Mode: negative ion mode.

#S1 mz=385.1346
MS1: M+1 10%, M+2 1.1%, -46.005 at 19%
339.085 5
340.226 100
Ion formula probably C14H25O12-. Another ion of the same compound would help confirm this. Much of the strong signal is not assigned to this ion. Eluted at 25.0 min. Energy setting: 35.

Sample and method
Listed for the study as a whole: Petroselinum crispum, blank sample
Acquired on: LTQ-FT (Thermo Fisher Scientific)
Run details: treatment: cultivation shelf grown; organism: Petroselinum crispum; tissue: root; cultivar: Paramount
Project: LC-MS analysis of parsley
Accession: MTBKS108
